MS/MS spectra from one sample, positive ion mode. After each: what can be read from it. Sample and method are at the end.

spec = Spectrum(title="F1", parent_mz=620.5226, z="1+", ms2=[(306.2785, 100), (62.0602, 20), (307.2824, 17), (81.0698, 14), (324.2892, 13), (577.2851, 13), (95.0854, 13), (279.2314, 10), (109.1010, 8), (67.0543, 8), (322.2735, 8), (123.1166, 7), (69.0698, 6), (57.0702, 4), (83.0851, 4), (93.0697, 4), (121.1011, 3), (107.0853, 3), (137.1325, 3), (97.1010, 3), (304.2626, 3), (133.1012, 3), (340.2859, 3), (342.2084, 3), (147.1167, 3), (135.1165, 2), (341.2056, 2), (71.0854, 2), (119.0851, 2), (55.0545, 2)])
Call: Tentative composition C38H70NO5+. Confidence 0.87. Observed at 9.3 min.
Annotated peaks: 62.0602 C2H8NO+; 67.0543 C5H7+; 69.0698 C5H9+; 81.0698 C6H9+; 95.0854 C7H11+; 109.1010 C8H13+; 123.1166 C9H15+; 279.2314 C18H31O2+; 306.2785 C20H36NO+; 322.2735 C20H36NO2+; 324.2892 C20H38NO2+

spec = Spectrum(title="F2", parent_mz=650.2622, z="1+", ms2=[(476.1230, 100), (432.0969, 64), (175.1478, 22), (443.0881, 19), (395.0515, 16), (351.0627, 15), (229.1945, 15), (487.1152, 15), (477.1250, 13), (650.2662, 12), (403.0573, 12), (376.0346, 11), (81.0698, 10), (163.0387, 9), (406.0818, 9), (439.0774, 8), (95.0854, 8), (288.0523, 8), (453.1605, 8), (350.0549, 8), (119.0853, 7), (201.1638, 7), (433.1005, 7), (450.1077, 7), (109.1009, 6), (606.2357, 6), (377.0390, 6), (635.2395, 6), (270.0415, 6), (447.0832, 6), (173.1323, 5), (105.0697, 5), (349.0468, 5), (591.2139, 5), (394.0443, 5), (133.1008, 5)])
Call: Small ions: 173.1323 C13H17+, 133.1008 C10H13+, 119.0853 C9H11+, 109.1009 C8H13+, 105.0697 C8H9+, 95.0854 C7H11+, 81.0698 C6H9+. Observed at 9.3 min.

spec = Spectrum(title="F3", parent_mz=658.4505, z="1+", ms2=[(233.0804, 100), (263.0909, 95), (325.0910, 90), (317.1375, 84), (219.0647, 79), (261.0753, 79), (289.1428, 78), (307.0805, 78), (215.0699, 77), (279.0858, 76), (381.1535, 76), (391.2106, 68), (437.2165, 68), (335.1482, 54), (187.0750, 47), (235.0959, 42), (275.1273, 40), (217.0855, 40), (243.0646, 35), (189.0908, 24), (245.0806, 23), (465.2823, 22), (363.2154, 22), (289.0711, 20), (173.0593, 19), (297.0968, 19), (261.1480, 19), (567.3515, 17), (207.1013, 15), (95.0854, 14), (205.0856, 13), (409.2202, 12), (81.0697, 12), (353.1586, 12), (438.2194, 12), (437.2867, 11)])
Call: Tentative composition C35H64NO10+. Confidence 0.67. Observed at 9.3 min.
Annotated peaks: 81.0697 C6H9+; 95.0854 C7H11+; 173.0593 C11H9O2+; 187.0750 C12H11O2+; 189.0908 C12H13O2+; 205.0856 C12H13O3+; 207.1013 C12H15O3+; 215.0699 C13H11O3+; 217.0855 C13H13O3+; 219.0647 C12H11O4+; 233.0804 C13H13O4+; 235.0959 C13H15O4+; 243.0646 C14H11O4+; 245.0806 C14H13O4+; 261.0753 C14H13O5+; 261.1480 C16H21O3+; 263.0909 C14H15O5+; 275.1273 C16H19O4+; 279.0858 C14H15O6+; 289.0711 C15H13O6+; 289.1428 C17H21O4+; 297.0968 C14H17O7+; 307.0805 C15H15O7+; 317.1375 C18H21O5+; 325.0910 C15H17O8+; 335.1482 C18H23O6+; 353.1586 C18H25O7+

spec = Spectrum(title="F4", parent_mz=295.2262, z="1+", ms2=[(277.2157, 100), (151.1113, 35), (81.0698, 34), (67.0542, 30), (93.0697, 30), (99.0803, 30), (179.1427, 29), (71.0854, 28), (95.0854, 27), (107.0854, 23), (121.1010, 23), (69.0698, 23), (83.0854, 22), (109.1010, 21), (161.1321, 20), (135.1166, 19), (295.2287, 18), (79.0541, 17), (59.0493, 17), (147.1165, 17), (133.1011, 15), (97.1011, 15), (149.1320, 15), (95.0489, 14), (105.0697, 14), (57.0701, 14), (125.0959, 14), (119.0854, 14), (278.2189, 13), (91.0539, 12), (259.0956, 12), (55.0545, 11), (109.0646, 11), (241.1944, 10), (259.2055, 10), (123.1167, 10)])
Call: A weak lead: FA 18:3;O, C18H30O3, [M+H]+. Confidence 0.55. Observed at 9.3 min.
Annotated peaks: 55.0545 C4H7+; 57.0701 C4H9+; 59.0493 C3H7O+; 67.0542 C5H7+; 69.0698 C5H9+; 71.0854 C5H11+; 79.0541 C6H7+; 81.0698 C6H9+; 83.0854 C6H11+; 91.0539 C7H7+; 93.0697 C7H9+; 95.0489 C6H7O+; 95.0854 C7H11+; 97.1011 C7H13+; 99.0803 C6H11O+; 105.0697 C8H9+; 107.0854 C8H11+; 109.0646 C7H9O+; 109.1010 C8H13+; 119.0854 C9H11+; 123.1167 C9H15+; 125.0959 C8H13O+; 133.1011 C10H13+; 135.1166 C10H15+; 147.1165 C11H15+; 149.1320 C11H17+; 151.1113 C10H15O+; 161.1321 C12H17+; 179.1427 C12H19O+; 241.1944 C18H25+ loss of 3 H2O; 259.2055 C18H27O+ loss of 2 H2O; 277.2157 C18H29O2+ loss of H2O; 295.2287 C18H31O3+ (precursor)

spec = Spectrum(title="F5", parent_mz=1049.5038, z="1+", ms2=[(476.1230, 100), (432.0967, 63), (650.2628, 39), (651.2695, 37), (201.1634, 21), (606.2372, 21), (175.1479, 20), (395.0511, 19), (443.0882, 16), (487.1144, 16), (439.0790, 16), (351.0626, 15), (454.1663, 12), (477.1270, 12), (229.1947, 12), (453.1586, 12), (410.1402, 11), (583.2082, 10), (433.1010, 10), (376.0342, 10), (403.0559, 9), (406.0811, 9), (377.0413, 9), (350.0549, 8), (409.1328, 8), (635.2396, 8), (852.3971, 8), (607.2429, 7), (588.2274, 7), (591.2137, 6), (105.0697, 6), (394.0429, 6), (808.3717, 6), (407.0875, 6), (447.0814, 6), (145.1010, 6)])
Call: Small ions: 145.1010 C11H13+, 105.0697 C8H9+. Observed at 9.3 min.

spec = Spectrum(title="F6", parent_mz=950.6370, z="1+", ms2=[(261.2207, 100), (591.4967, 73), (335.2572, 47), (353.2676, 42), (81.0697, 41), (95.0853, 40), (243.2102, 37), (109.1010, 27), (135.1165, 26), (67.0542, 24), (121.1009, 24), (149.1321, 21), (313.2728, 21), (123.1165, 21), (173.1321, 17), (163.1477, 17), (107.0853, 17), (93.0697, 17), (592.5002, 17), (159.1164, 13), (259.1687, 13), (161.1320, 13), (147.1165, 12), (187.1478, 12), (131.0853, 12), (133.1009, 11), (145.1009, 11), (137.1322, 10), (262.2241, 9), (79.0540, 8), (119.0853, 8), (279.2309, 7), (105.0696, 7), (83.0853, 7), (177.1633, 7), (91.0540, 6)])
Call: Small ions: 173.1321 C13H17+, 163.1477 C12H19+, 161.1320 C12H17+, 159.1164 C12H15+, 149.1321 C11H17+, 147.1165 C11H15+, 145.1009 C11H13+, 137.1322 C10H17+, 135.1165 C10H15+, 133.1009 C10H13+, 131.0853 C10H11+, 123.1165 C9H15+, 119.0853 C9H11+, 109.1010 C8H13+, 107.0853 C8H11+, 105.0696 C8H9+, 95.0853 C7H11+, 93.0697 C7H9+, 91.0540 C7H7+, 83.0853 C6H11+, 81.0697 C6H9+, 79.0540 C6H7+, 67.0542 C5H7+. Observed at 9.3 min.

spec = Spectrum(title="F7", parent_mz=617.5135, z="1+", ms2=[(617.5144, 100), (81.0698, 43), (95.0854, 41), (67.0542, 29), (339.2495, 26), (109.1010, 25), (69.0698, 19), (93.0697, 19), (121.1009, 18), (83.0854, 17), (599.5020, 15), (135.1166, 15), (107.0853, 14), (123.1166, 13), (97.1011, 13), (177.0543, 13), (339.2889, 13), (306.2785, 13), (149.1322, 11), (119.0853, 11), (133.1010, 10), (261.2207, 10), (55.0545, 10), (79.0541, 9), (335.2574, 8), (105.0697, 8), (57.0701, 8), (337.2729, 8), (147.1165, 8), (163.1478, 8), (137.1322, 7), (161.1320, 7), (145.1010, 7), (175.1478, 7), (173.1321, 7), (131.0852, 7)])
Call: Tentative composition C39H69O5+. Confidence 0.70. Observed at 9.3 min.
Annotated peaks: 55.0545 C4H7+; 57.0701 C4H9+; 67.0542 C5H7+; 69.0698 C5H9+; 79.0541 C6H7+; 81.0698 C6H9+; 83.0854 C6H11+; 93.0697 C7H9+; 95.0854 C7H11+; 97.1011 C7H13+; 105.0697 C8H9+; 107.0853 C8H11+; 109.1010 C8H13+; 119.0853 C9H11+; 123.1166 C9H15+; 131.0852 C10H11+; 133.1010 C10H13+; 135.1166 C10H15+; 137.1322 C10H17+; 145.1010 C11H13+; 147.1165 C11H15+; 149.1322 C11H17+; 161.1320 C12H17+; 163.1478 C12H19+; 173.1321 C13H17+; 175.1478 C13H19+; 177.0543 C10H9O3+; 261.2207 C18H29O+; 335.2574 C21H35O3+; 337.2729 C21H37O3+; 339.2889 C21H39O3+; 599.5020 C39H67O4+ loss of H2O; 617.5144 C39H69O5+ (precursor)

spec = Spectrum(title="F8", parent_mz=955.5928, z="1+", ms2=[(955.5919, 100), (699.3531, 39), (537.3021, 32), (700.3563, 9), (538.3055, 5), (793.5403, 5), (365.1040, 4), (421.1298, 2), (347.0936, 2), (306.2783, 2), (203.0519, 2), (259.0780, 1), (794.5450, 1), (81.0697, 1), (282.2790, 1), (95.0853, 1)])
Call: Tentative composition C49H88NaO16+. Confidence 0.54. Observed at 9.3 min.
Annotated peaks: 203.0519 C6H12NaO6+; 347.0936 C12H20NaO10+; 365.1040 C12H22NaO11+; 421.1298 C15H26NaO12+; 537.3021 C27H46NaO9+; 699.3531 C33H56NaO14+; 793.5403 C43H78NaO11+; 955.5919 C49H88NaO16+ (precursor)

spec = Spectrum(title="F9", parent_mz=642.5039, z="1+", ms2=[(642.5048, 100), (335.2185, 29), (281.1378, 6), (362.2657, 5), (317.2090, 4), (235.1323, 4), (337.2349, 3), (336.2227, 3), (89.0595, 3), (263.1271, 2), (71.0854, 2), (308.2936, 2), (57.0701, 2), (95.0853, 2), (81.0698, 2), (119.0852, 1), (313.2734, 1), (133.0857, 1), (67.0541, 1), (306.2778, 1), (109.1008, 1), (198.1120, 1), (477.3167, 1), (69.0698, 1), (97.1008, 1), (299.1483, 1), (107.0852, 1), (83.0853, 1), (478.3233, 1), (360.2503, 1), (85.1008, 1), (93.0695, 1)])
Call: Tentative formulas, best first: C35H68N3O7+, score 0.09. Small ions: 119.0852 C9H11+, 95.0853 C7H11+, 89.0595 C4H9O2+, 81.0698 C6H9+, 71.0854 C5H11+, 57.0701 C4H9+. Observed at 9.4 min.

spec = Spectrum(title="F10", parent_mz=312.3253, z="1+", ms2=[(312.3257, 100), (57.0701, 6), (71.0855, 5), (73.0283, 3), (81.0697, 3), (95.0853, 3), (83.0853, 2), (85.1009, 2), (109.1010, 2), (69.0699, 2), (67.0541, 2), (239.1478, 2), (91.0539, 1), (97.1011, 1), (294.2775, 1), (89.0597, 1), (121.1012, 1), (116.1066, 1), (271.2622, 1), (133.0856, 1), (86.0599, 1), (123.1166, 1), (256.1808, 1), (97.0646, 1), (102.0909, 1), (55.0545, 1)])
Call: C20H42NO+; most likely C20H41NO as [M+H]+. No structure assigned. Confidence 0.86. Observed at 9.4 min.
Annotated peaks: 55.0545 C4H7+; 57.0701 C4H9+; 67.0541 C5H7+; 69.0699 C5H9+; 71.0855 C5H11+; 81.0697 C6H9+; 83.0853 C6H11+; 85.1009 C6H13+; 86.0599 C4H8NO+; 95.0853 C7H11+; 97.0646 C6H9O+; 97.1011 C7H13+; 102.0909 C5H12NO+; 109.1010 C8H13+; 116.1066 C6H14NO+; 123.1166 C9H15+; 312.3257 C20H42NO+ (precursor)

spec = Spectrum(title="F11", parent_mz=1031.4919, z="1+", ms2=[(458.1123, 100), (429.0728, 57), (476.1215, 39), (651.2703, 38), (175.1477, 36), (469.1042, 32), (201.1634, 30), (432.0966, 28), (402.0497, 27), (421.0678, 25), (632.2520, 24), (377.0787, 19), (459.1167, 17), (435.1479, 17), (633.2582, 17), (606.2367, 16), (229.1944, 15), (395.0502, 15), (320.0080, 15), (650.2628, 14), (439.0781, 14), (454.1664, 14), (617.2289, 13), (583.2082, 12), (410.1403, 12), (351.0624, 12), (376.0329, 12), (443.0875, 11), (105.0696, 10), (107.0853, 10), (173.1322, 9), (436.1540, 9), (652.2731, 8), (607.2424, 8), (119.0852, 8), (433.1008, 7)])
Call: Small ions: 173.1322 C13H17+, 119.0852 C9H11+, 107.0853 C8H11+, 105.0696 C8H9+. Observed at 9.4 min.

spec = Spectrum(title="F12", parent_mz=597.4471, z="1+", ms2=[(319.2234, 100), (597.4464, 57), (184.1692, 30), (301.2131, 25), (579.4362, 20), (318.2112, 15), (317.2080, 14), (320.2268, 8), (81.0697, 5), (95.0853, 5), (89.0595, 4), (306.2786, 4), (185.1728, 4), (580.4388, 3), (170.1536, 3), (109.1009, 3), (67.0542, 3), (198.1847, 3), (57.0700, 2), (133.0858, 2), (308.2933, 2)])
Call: C36H62NaO5+; most likely C36H62O5 as [M+Na]+. No structure assigned. Confidence 0.80. Observed at 9.4 min.
Annotated peaks: 81.0697 C6H9+; 95.0853 C7H11+; 301.2131 C18H30NaO2+; 317.2080 C18H30NaO3+; 319.2234 C18H32NaO3+; 579.4362 C36H60NaO4+ loss of H2O; 597.4464 C36H62NaO5+ (precursor)

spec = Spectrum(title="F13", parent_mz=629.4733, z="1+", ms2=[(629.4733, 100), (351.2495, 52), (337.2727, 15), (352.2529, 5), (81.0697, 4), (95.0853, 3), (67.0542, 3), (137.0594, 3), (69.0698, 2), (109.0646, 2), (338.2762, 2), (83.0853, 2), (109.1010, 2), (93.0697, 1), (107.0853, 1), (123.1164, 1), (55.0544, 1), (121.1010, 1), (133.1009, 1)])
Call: Small ions: 95.0853 C7H11+, 81.0697 C6H9+, 67.0542 C5H7+. Observed at 9.4 min.

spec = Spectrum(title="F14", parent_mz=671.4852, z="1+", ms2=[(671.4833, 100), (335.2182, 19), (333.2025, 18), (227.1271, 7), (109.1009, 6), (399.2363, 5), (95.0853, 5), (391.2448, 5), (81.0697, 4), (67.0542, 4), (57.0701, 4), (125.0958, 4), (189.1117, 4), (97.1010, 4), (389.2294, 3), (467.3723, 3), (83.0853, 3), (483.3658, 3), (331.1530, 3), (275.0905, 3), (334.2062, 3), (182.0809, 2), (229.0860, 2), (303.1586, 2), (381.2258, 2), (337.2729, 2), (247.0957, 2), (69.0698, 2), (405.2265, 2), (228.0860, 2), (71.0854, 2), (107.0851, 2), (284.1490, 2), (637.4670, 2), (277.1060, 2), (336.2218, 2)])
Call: Tentative composition C39H68NaO7+. Observed at 9.4 min.
Annotated peaks: 57.0701 C4H9+; 67.0542 C5H7+; 69.0698 C5H9+; 71.0854 C5H11+; 81.0697 C6H9+; 83.0853 C6H11+; 95.0853 C7H11+; 97.1010 C7H13+; 107.0851 C8H11+; 109.1009 C8H13+; 125.0958 C8H13O+; 189.1117 C9H17O4+; 227.1271 C12H19O4+; 229.0860 C14H13O3+; 247.0957 C14H15O4+; 275.0905 C15H15O5+; 277.1060 C15H17O5+; 303.1586 C18H23O4+; 331.1530 C19H23O5+; 333.2025 C18H30NaO4+; 335.2182 C18H32NaO4+; 337.2729 C21H37O3+; 381.2258 C21H33O6+; 389.2294 C21H34NaO5+; 391.2448 C21H36NaO5+; 399.2363 C21H35O7+; 405.2265 C23H33O6+; 467.3723 C28H51O5+; 671.4833 C39H68NaO7+ (precursor)

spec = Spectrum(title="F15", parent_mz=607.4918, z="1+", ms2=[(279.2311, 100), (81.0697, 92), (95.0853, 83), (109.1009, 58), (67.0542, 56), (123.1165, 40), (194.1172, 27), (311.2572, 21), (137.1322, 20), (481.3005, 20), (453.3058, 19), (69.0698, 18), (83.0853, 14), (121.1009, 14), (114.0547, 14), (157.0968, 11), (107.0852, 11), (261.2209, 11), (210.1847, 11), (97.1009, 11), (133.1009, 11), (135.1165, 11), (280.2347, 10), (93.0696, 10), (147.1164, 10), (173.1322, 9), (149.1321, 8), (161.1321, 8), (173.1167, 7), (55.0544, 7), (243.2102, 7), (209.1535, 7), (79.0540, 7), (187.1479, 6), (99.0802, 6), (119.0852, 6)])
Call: Tentative composition C37H67O6+. Observed at 9.5 min.
Annotated peaks: 55.0544 C4H7+; 67.0542 C5H7+; 69.0698 C5H9+; 79.0540 C6H7+; 81.0697 C6H9+; 83.0853 C6H11+; 93.0696 C7H9+; 95.0853 C7H11+; 97.1009 C7H13+; 99.0802 C6H11O+; 107.0852 C8H11+; 109.1009 C8H13+; 119.0852 C9H11+; 123.1165 C9H15+; 133.1009 C10H13+; 135.1165 C10H15+; 137.1322 C10H17+; 147.1164 C11H15+; 149.1321 C11H17+; 161.1321 C12H17+; 173.1167 C9H17O3+; 173.1322 C13H17+; 187.1479 C14H19+; 209.1535 C13H21O2+; 243.2102 C18H27+; 261.2209 C18H29O+; 279.2311 C18H31O2+; 311.2572 C19H35O3+

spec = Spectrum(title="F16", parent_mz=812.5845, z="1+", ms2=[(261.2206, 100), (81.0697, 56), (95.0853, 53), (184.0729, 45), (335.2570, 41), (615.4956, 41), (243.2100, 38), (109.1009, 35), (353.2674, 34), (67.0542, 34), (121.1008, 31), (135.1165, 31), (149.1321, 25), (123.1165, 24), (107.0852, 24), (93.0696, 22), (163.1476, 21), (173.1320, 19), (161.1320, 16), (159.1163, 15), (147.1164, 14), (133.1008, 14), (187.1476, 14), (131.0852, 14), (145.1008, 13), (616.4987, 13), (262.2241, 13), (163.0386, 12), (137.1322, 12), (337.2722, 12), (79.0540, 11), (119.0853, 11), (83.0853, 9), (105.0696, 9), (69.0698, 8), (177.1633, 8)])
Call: Small ions: 173.1320 C13H17+, 163.1476 C12H19+, 161.1320 C12H17+, 159.1163 C12H15+, 149.1321 C11H17+, 147.1164 C11H15+, 145.1008 C11H13+, 137.1322 C10H17+, 135.1165 C10H15+, 133.1008 C10H13+, 131.0852 C10H11+, 123.1165 C9H15+, 119.0853 C9H11+, 109.1009 C8H13+, 107.0852 C8H11+, 105.0696 C8H9+, 95.0853 C7H11+, 93.0696 C7H9+, 83.0853 C6H11+, 81.0697 C6H9+, 79.0540 C6H7+, 69.0698 C5H9+, 67.0542 C5H7+. Observed at 9.5 min.

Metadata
Organism or sample type: Alternaria
Mass spectrometer: Q Exactive
Study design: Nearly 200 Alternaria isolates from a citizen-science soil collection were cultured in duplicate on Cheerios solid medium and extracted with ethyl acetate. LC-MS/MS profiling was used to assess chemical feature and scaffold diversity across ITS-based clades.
Extract: ethyl acetate
Material: fungal culture extract
Method: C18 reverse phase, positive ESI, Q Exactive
Time: 3 weeks
Title: Chemical and Genetic Fungal Diversity
